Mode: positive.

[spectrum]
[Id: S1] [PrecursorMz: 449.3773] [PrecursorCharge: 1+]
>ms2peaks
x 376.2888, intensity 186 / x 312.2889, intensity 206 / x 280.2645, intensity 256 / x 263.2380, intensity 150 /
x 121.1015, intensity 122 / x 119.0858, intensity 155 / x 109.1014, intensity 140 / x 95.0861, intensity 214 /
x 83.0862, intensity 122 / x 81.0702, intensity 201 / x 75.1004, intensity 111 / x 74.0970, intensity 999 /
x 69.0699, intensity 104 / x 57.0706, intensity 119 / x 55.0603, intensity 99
By mass alone: 121.1015 C9H13+, 119.0858 C9H11+, 109.1014 C8H13+, 95.0861 C7H11+, 83.0862 C6H11+, 81.0702 C6H9+, 74.0970 C4H12N+, 69.0699 C5H9+, 57.0706 C4H9+. RT 547 s.

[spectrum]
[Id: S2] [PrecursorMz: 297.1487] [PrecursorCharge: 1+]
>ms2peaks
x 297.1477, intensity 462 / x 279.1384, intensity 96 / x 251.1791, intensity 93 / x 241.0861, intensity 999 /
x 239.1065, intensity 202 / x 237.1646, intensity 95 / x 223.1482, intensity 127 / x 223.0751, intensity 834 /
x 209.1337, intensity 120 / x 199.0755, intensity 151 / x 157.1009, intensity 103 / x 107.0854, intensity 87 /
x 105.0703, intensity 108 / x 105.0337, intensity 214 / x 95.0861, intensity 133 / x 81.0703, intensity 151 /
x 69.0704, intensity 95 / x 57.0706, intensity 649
Likely formula C19H20O3 ([M+H]+, ion C19H21O3+). Estimated probability 0.83. RT 561 s.
Fragment ions: 297.1477 C19H21O3+ precursor | 279.1384 C19H19O2+ | 241.0861 C15H13O3+ | 239.1065 C16H15O2+ | 223.1482 C17H19+ | 223.0751 C15H11O2+ | 209.1337 C16H17+ | 199.0755 C13H11O2+ | 157.1009 C12H13+ | 107.0854 C8H11+ | 105.0703 C8H9+ | 105.0337 C7H5O+ | 95.0861 C7H11+ | 81.0703 C6H9+ | 69.0704 C5H9+ | 57.0706 C4H9+

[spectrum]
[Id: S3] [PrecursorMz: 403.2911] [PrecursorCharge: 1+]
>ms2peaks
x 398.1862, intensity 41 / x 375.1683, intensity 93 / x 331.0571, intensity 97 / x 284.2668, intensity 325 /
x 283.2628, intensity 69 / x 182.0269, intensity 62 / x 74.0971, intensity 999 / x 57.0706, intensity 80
By mass alone: 74.0971 C4H12N+, 57.0706 C4H9+. RT 563 s.

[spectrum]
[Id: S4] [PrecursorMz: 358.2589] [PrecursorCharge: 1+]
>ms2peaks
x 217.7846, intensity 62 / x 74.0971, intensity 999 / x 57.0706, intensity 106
Tentative composition C19H36NO5+. Estimated probability 0.80. RT 575 s.
Fragment ions: 74.0971 C4H12N+ | 57.0706 C4H9+

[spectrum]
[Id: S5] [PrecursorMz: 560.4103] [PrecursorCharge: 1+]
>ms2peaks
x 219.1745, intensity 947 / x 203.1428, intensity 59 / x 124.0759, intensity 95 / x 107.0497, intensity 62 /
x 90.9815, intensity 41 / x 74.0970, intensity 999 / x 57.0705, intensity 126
Tentative formulas, best first: C37H54NO3+ (score 0.84, explains 82%). Assuming C37H54NO3+: fragments: 219.1745 C15H23O+, 203.1428 C14H19O+, 124.0759 C7H10NO+, 107.0497 C7H7O+, 74.0970 C4H12N+, 57.0705 C4H9+. RT 579 s.

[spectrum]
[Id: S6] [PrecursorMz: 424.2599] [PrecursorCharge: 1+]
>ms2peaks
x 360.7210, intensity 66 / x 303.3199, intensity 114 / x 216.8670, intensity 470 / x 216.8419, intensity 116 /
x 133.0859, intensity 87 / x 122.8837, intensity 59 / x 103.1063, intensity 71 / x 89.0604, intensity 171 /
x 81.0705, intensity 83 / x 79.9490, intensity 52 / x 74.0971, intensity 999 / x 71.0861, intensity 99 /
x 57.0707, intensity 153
By mass alone: 133.0859 C6H13O3+, 89.0604 C4H9O2+, 81.0705 C6H9+, 74.0971 C4H12N+, 71.0861 C5H11+. Often a marker: 89.0604 (polyethylene glycol unit); isomers are possible. RT 583 s.

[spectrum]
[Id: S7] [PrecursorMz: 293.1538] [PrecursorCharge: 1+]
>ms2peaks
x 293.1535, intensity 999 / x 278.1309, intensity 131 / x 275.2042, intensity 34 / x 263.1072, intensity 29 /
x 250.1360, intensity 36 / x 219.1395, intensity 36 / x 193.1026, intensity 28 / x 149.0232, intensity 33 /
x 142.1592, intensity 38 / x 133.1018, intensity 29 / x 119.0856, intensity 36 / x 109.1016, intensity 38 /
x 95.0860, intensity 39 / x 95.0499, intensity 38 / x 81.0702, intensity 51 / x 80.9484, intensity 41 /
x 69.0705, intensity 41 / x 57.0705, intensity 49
Tentative composition C20H21O2+. Estimated probability 0.80. RT 585 s.
Fragment ions: 293.1535 C20H21O2+ precursor | 278.1309 C19H18O2+• | 263.1072 C18H15O2+ | 250.1360 C18H18O+• | 193.1026 C15H13+ | 133.1018 C10H13+ | 119.0856 C9H11+ | 109.1016 C8H13+ | 95.0860 C7H11+ | 95.0499 C6H7O+ | 81.0702 C6H9+ | 69.0705 C5H9+ | 57.0705 C4H9+

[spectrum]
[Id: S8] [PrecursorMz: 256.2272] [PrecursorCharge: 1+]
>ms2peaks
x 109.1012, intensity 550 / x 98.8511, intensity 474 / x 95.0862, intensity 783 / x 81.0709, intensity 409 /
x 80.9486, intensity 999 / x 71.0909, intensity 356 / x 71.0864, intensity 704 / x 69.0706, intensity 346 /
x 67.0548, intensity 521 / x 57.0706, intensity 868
Tentative composition C15H30NO2+. This scan alone may not settle the call. Estimated probability 0.88. RT 587 s.
Fragment ions: 109.1012 C8H13+ | 95.0862 C7H11+ | 81.0709 C6H9+ | 71.0864 C5H11+ | 69.0706 C5H9+ | 67.0548 C5H7+ | 57.0706 C4H9+

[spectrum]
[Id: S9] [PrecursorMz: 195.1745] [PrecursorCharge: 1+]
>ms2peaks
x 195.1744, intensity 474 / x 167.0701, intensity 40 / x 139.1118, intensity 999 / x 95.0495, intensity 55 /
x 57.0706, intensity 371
Likely formula C13H22O ([M+H]+, ion C13H23O+). Estimated probability 0.87. RT 590 s.
Fragment ions: 195.1744 C13H23O+ precursor | 139.1118 C9H15O+ | 95.0495 C6H7O+ | 57.0706 C4H9+

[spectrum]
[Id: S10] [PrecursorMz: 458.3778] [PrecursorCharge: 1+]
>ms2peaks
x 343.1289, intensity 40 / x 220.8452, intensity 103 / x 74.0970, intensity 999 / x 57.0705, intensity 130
Tentative formulas, best first: C33H48N+ (score 0.55, explains 43%). Assuming C33H48N+: peaks explained: 74.0970 C4H12N+, 57.0705 C4H9+. RT 591 s.

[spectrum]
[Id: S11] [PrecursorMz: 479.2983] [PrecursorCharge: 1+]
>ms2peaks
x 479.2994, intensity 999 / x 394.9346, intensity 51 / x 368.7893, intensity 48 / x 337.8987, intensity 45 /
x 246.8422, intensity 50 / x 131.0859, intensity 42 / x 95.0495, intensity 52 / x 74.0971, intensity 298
By mass alone: 131.0859 C10H11+, 95.0495 C6H7O+, 74.0971 C4H12N+. RT 592 s.

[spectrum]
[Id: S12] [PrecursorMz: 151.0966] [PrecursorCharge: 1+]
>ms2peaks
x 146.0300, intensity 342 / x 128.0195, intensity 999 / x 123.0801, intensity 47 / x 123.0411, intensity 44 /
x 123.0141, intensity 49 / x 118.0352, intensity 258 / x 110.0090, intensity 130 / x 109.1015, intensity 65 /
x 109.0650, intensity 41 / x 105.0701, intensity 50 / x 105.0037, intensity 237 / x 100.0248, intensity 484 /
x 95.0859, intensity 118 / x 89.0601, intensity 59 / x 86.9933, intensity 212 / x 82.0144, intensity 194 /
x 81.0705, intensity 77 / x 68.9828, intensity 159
Composition C6H15O4+; not identified further. Much of the strong signal is not assigned to this ion. RT 596 s.

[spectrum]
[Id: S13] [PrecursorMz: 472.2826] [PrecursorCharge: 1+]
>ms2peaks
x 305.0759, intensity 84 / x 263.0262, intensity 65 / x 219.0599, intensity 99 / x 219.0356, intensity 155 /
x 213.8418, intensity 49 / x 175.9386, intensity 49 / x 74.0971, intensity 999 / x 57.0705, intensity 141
By mass alone: 74.0971 C4H12N+, 57.0705 C4H9+. RT 598 s.

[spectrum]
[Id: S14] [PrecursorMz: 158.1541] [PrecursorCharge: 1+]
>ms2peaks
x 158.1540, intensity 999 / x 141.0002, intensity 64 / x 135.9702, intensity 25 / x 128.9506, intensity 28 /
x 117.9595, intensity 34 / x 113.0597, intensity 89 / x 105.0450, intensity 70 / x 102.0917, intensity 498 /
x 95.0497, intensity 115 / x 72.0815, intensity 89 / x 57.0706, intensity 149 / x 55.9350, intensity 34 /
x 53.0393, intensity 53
Likely formula C9H19NO ([M+H]+, ion C9H20NO+). Estimated probability 0.88. RT 608 s.
Fragment ions: 158.1540 C9H20NO+ precursor | 102.0917 C5H12NO+ | 72.0815 C4H10N+ | 57.0706 C4H9+ | 53.0393 C4H5+

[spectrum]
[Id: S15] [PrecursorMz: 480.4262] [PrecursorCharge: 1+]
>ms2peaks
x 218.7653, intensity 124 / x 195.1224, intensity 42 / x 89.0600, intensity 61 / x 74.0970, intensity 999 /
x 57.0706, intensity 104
Tentative composition C26H58NO6+. Likely class: Organooxygen compounds. Estimated probability 0.87. RT 609 s.
Fragment ions: 195.1224 C8H19O5+ | 57.0706 C4H9+

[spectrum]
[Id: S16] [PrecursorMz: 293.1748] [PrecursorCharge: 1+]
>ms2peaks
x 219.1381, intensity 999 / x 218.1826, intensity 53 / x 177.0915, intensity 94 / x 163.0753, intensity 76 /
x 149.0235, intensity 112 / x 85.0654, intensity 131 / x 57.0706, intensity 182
Likely formula C17H24O4 ([M+H]+, ion C17H25O4+). Estimated probability 0.87. RT 609 s.
Fragment ions: 219.1381 C14H19O2+ | 177.0915 C11H13O2+ | 163.0753 C10H11O2+ | 149.0235 C8H5O3+ | 85.0654 C5H9O+ | 57.0706 C4H9+

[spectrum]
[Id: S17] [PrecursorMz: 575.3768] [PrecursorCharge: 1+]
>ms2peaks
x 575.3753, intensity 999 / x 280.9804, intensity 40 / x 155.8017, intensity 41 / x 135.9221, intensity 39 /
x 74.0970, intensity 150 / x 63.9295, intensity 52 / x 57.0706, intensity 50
Composition C28H56NaO10+; not identified further. Another ion of the same compound would help confirm this. RT 613 s.

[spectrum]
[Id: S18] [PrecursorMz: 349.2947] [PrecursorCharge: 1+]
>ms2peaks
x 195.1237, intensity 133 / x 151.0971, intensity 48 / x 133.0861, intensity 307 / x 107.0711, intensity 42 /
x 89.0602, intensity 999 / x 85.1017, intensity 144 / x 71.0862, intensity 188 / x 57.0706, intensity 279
[M+H]+ of C19H40O5; probably 2-[2-[2-(2-undecoxyethoxy)ethoxy]ethoxy]ethanol, CCCCCCCCCCCOCCOCCOCCOCCO or a near isomer. Likely class: Organooxygen compounds. Estimated probability 0.71. RT 613 s.
Fragment ions: 195.1237 C8H19O5+ | 151.0971 C6H15O4+ | 107.0711 C4H11O3+ | 85.1017 C6H13+ | 71.0862 C5H11+ | 57.0706 C4H9+
Chance of each structure for C19H40O5 [M+H]+: 2-[2-[2-(2-undecoxyethoxy)ethoxy]ethoxy]ethanol, CCCCCCCCCCCOCCOCCOCCOCCO (71%) | other (29%)

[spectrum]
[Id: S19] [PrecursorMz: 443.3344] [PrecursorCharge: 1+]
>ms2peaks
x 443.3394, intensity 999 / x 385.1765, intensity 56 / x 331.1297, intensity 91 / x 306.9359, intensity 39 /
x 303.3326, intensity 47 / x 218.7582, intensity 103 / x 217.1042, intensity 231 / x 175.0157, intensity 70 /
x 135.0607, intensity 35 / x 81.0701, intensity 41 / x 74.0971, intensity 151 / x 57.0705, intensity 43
By mass alone: 81.0701 C6H9+, 74.0971 C4H12N+, 57.0705 C4H9+. RT 616 s.

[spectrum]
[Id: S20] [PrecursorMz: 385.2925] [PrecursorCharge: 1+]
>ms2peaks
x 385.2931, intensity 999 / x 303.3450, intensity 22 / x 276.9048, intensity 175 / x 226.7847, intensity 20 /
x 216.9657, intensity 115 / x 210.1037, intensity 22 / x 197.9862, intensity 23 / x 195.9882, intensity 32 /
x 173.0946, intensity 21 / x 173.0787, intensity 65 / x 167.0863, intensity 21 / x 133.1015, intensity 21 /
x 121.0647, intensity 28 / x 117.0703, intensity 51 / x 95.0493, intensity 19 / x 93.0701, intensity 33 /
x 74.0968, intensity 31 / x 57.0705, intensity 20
Composition C20H42NaO5+; not identified further. Another ion of the same compound would help confirm this. RT 617 s.

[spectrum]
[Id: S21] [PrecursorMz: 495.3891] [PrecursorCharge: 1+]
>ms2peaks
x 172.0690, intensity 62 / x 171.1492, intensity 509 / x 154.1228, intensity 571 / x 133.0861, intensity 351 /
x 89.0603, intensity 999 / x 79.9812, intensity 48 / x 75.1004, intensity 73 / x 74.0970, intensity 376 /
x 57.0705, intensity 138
Composition C26H55O8+; not identified further. Likely class: Organooxygen compounds. This scan alone may not settle the call. Estimated probability 0.92. RT 623 s.
Fragment ions: 133.0861 C6H13O3+ | 89.0603 C4H9O2+ | 57.0705 C4H9+

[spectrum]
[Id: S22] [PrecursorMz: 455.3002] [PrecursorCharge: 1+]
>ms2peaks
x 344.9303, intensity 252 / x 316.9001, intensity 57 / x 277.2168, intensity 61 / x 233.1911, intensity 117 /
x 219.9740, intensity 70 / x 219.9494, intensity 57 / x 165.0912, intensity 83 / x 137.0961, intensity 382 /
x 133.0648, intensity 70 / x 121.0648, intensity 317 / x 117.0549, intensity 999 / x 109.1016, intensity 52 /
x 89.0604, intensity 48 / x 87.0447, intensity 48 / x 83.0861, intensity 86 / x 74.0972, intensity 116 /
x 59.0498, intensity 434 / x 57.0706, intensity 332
Tentatively CCCCCCCCc1ccc(OCCOCCOCCOCCOCC(=O)OC)cc1 or a related isomer (C25H42O7, [M+H]+). Estimated probability 0.52. RT 625 s.
Fragment ions: 277.2168 C18H29O2+ | 233.1911 C16H25O+ | 165.0912 C10H13O2+ | 137.0961 C9H13O+ | 133.0648 C9H9O+ | 121.0648 C8H9O+ | 117.0549 C5H9O3+ | 109.1016 C8H13+ | 87.0447 C4H7O2+ | 83.0861 C6H11+ | 59.0498 C3H7O+ | 57.0706 C4H9+
Chance of each structure for C25H42O7 [M+H]+: CCCCCCCCc1ccc(OCCOCCOCCOCCOCC(=O)OC)cc1 (35%) | other (65%)

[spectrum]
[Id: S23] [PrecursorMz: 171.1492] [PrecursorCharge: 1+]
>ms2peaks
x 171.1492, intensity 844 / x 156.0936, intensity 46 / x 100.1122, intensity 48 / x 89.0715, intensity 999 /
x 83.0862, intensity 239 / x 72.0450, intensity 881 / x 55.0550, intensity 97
Likely formula C9H18N2O ([M+H]+, ion C9H19N2O+). Estimated probability 0.89. RT 632 s.
Fragment ions: 171.1492 C9H19N2O+ precursor | 100.1122 C6H14N+ | 89.0715 C3H9N2O+ | 83.0862 C6H11+ | 72.0450 C3H6NO+ | 55.0550 C4H7+
Chance of each structure for C9H18N2O [M+H]+: 3-Cyclohexyl-1,1-dimethylurea, CN(C)C(=O)NC1CCCCC1 (14%) | other (86%)

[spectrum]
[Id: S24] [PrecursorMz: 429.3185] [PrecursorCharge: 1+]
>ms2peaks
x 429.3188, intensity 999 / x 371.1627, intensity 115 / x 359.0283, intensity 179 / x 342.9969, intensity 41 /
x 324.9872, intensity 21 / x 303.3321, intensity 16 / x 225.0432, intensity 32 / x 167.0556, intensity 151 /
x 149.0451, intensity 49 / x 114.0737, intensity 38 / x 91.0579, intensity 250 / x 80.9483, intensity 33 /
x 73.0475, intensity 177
Composition C22H46NaO6+; not identified further. Another ion of the same compound would help confirm this. RT 633 s.

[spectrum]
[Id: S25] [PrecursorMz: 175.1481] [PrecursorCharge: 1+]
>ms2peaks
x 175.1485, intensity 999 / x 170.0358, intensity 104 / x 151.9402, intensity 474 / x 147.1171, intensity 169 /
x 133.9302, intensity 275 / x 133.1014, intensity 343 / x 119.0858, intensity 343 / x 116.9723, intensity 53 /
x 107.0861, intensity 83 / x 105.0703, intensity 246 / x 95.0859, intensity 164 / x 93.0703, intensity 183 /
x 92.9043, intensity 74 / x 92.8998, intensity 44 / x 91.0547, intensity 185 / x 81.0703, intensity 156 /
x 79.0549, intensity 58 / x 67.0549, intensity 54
Composition C13H19+; not identified further. Estimated probability 1.00. RT 634 s.
Fragment ions: 175.1485 C13H19+ precursor | 147.1171 C11H15+ | 133.1014 C10H13+ | 119.0858 C9H11+ | 107.0861 C8H11+ | 105.0703 C8H9+ | 95.0859 C7H11+ | 93.0703 C7H9+ | 91.0547 C7H7+ | 81.0703 C6H9+ | 79.0549 C6H7+ | 67.0549 C5H7+

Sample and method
Source given for the study: environmental samples
Mass spectrometer: Q Exactive HF
Preparation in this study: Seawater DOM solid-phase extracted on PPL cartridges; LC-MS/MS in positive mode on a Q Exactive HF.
Sample metadata: method: LC-MS/MS positive mode, Q Exactive HF; material: seawater dissolved organic matter; setting: incubation experiment E1; extract: PPL solid-phase extraction
Project: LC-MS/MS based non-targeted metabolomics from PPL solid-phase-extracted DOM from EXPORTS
